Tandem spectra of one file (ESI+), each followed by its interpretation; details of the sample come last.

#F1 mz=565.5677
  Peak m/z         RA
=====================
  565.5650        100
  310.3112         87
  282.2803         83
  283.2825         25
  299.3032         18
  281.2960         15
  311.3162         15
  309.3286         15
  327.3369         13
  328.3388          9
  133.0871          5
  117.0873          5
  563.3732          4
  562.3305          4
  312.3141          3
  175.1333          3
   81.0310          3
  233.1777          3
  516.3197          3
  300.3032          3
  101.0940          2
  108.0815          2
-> The ion is C36H73N2O2+. A better scan would help confirm this. Observed at 532 s.

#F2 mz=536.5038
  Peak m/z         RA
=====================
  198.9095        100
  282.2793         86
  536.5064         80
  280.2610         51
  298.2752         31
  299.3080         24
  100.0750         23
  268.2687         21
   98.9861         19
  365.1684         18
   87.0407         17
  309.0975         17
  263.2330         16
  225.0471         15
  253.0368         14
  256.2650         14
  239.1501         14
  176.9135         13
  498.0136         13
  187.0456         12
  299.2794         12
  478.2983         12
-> Small ions: 100.0750 C5H10NO+. No formula scored well. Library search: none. Observed at 532 s.

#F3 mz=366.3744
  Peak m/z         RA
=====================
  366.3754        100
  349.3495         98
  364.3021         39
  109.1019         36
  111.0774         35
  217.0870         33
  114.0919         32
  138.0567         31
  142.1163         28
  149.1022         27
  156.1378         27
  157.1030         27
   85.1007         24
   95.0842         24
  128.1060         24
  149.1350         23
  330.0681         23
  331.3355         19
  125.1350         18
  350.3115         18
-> Neutral losses: H2O + NH3 to 331.3355. Small ions: 128.1060 C7H14NO+, 95.0842 C7H11+, 85.1007 C6H13+. No formula scored well. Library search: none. Observed at 534 s.

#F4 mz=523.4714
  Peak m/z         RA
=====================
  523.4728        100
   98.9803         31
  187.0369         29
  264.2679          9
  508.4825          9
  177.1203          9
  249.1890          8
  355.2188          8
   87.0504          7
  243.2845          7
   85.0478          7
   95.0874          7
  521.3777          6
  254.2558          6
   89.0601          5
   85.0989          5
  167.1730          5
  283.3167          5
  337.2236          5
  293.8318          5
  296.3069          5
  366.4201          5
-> No formula scored well. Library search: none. Observed at 535 s.

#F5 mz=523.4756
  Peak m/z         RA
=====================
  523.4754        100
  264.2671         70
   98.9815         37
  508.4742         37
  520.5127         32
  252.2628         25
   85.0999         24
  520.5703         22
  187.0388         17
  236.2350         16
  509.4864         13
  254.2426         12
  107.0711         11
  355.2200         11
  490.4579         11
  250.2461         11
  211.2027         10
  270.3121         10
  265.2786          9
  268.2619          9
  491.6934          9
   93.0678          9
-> Small ions: 85.0999 C6H13+. No formula scored well. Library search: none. Observed at 537 s.

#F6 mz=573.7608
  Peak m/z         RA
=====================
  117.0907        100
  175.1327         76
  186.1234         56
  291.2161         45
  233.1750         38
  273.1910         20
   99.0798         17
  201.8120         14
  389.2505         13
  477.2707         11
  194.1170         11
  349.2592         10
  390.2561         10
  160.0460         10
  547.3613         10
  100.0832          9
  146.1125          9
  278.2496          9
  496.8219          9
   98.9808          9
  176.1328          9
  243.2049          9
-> Small ions: 117.0907 C6H13O2+, 99.0798 C6H11O+. No formula scored well. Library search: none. Observed at 539 s.

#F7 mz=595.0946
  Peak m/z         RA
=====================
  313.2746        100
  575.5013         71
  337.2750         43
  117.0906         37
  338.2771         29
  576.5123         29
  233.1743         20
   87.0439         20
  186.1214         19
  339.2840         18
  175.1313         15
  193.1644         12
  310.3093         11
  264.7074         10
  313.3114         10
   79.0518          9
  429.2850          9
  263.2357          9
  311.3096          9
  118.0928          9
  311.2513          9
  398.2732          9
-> Small ions: 117.0906 C6H13O2+, 87.0439 C4H7O2+. No formula scored well. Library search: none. Observed at 546 s.

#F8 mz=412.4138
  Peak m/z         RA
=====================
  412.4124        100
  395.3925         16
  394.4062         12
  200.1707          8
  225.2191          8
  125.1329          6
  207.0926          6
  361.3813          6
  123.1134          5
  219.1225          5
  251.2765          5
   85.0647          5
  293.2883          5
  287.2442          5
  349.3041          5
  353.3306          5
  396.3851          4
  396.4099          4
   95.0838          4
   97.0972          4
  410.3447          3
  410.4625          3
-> Tentative composition C26H54NO2+. Observed at 548 s.

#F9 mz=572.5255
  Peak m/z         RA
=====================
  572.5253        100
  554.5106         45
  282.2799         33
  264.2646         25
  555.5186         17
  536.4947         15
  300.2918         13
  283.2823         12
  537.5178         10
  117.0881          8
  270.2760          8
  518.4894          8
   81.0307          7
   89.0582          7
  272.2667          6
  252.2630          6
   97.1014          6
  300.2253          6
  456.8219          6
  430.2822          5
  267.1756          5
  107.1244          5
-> Neutral losses: H2O to 554.5106, 3 H2O to 518.4894. No formula scored well. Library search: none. Observed at 549 s.

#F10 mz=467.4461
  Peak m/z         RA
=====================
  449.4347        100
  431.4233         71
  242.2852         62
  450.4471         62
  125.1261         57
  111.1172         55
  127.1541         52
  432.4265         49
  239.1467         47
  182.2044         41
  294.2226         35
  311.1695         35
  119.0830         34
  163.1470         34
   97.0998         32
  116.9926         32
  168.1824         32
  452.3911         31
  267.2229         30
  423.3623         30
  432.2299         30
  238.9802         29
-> Tentative composition C30H59O3+. A better scan would help confirm this. Observed at 552 s.

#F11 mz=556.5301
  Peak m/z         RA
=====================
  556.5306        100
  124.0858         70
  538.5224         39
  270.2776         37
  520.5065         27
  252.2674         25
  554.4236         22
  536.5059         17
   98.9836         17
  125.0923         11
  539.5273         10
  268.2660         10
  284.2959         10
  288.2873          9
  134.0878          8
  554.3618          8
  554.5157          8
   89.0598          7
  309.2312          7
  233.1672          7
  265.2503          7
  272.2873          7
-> Neutral losses: 2 H2O to 520.5065. Small ions: 124.0858 C6H10N3+. No formula scored well. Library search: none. Observed at 554 s.

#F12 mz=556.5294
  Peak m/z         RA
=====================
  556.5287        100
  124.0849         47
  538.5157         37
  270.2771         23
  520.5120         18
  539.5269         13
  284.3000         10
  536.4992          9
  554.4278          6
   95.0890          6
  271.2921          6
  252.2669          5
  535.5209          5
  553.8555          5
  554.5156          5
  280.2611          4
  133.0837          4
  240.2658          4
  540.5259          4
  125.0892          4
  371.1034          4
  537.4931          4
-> C34H70NO4+; most likely C34H69NO4 as [M+H]+. No structure assigned. Observed at 555 s.

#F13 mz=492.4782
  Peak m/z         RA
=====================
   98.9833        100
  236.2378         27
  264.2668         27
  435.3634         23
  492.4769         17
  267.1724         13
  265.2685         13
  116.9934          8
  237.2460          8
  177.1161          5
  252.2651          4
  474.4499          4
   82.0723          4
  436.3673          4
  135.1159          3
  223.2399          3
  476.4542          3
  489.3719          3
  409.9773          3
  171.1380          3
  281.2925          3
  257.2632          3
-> The ion is C32H62NO2+. Some main peaks are unassigned, so the spectrum may be mixed. Observed at 557 s.

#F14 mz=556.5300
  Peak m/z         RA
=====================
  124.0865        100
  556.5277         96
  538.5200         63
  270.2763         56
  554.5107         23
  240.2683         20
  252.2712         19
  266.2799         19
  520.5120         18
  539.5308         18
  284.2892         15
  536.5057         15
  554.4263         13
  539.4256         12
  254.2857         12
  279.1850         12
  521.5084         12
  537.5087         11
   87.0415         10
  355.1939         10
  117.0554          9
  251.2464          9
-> C34H70NO4+; most likely C34H69NO4 as [M+H]+. No structure assigned. Observed at 557 s.

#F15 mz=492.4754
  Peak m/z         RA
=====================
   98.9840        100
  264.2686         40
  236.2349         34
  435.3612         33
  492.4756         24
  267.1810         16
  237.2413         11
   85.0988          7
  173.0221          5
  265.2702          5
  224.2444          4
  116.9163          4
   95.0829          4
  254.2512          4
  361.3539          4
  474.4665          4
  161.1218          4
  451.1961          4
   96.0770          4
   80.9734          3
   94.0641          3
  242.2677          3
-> The ion is C32H62NO2+. A better scan would help confirm this. Some main peaks are unassigned, so the spectrum may be mixed. Observed at 557 s.

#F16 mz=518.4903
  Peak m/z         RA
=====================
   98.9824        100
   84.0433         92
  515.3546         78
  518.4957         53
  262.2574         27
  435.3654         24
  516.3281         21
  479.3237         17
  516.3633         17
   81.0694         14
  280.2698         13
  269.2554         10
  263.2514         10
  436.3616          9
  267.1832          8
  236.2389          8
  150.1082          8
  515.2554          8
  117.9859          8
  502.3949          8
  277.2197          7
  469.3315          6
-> Small ions: 84.0433 C4H6NO+, 81.0694 C6H9+. Commonly read as 84.0433 (glutamate or glutamine fragment), though other structures fit. No formula scored well. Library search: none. Observed at 562 s.

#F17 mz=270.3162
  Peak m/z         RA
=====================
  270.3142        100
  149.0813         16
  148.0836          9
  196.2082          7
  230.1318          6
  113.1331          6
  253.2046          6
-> The ion is C18H40N+. A better scan would help confirm this. Observed at 564 s.

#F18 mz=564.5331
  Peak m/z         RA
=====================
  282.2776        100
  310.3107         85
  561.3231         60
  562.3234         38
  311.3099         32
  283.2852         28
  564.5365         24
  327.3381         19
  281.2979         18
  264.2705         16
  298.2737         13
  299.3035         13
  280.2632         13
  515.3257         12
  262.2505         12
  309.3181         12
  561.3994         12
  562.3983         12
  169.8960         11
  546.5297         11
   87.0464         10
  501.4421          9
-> Likely the lipid Cer 36:2;O2 (C36H69NO3, [M+H]+). Observed at 565 s.

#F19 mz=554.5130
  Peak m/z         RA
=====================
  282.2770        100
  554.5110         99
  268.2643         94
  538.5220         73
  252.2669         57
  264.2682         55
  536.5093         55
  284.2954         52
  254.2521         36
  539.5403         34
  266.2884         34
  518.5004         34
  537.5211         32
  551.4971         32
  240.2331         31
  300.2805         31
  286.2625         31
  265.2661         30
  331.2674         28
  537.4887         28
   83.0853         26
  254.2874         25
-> C34H68NO4+; most likely C34H67NO4 as [M+H]+. No structure assigned. Observed at 566 s.

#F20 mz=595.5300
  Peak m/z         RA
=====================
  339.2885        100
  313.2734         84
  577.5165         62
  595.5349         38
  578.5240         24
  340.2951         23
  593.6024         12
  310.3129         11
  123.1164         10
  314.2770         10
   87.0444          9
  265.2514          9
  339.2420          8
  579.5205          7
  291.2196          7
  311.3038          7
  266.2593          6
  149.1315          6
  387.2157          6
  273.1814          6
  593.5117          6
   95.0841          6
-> The ion is C37H71O5+. A better scan would help confirm this. Observed at 567 s.

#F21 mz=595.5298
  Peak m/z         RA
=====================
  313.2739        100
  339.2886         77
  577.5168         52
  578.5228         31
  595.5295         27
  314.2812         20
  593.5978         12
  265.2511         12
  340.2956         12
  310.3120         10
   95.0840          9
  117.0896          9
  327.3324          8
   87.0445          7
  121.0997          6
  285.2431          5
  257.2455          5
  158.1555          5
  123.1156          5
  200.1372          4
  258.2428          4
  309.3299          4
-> The ion is C37H71O5+. A better scan would help confirm this. Observed at 568 s.

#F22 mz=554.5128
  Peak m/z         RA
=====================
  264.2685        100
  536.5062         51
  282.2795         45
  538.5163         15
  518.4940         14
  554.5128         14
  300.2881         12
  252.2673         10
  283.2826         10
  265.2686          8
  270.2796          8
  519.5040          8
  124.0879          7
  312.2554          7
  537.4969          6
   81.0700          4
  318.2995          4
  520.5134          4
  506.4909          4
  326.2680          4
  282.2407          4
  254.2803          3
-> The ion is C34H68NO4+. A better scan would help confirm this. Observed at 568 s.

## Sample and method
Source: Homo sapiens
MS platform: maXis
Study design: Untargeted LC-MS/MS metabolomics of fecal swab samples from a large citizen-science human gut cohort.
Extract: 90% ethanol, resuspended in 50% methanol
Material: feces
Data set: AmericanGut3K dataset
Repository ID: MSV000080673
